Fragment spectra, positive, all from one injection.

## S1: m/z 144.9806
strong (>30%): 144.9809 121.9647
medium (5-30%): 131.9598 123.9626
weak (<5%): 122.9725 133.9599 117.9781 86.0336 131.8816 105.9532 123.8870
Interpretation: Likely inorganic or metal-containing ion. Estimated probability 0.80. tR 870 s.

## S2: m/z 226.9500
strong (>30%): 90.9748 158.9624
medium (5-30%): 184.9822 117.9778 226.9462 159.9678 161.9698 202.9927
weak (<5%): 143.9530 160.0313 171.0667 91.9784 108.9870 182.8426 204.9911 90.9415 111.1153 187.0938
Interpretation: Likely inorganic or metal-containing ion. Estimated probability 0.80. tR 866 s.

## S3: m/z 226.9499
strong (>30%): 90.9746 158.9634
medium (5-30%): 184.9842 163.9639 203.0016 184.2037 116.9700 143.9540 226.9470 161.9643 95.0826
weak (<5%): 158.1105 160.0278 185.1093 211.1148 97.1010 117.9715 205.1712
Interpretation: Likely inorganic or metal-containing ion. Estimated probability 0.80. tR 870 s.

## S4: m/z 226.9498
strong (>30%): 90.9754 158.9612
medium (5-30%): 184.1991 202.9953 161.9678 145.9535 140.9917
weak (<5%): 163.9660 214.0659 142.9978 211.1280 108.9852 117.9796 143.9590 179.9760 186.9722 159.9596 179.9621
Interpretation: Likely inorganic or metal-containing ion. Estimated probability 0.80. tR 868 s.

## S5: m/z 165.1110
strong (>30%): 165.1120 [C8H13N4+ precursor] 148.0854 [C8H10N3+] 124.0872 [C6H10N3+]
medium (5-30%): 125.0905 123.0853 116.9750 147.0903 119.0831 83.0612 [C4H7N2+] 116.9450 108.0562 [C5H6N3+] 120.0797 84.0584
Interpretation: Tentative composition C8H13N4+. This scan alone may not settle the call. Estimated probability 0.87. tR 862 s.

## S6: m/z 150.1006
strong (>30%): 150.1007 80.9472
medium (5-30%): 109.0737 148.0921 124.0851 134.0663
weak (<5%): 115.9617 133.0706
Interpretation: Tentative composition C8H12N3+. This scan alone may not settle the call. tR 865 s.

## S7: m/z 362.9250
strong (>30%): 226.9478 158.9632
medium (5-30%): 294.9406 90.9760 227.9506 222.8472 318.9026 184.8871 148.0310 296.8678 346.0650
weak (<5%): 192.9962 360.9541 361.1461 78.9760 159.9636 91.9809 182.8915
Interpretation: Likely inorganic or metal-containing ion. Estimated probability 0.80. tR 871 s.

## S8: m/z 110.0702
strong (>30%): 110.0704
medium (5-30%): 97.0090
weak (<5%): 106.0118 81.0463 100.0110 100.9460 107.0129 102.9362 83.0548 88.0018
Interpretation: Tentative composition C5H8N3+. tR 870 s.

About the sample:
Organism or sample type: Citrus sinensis
Mass spectrometer: maXis 4G
Preparation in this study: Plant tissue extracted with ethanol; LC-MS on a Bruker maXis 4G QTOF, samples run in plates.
Strain: Parson Brown
Material: Roots
Health: Sick
Genotype: rootstock: Sour Orange
Hlb disease rating: 3
Study: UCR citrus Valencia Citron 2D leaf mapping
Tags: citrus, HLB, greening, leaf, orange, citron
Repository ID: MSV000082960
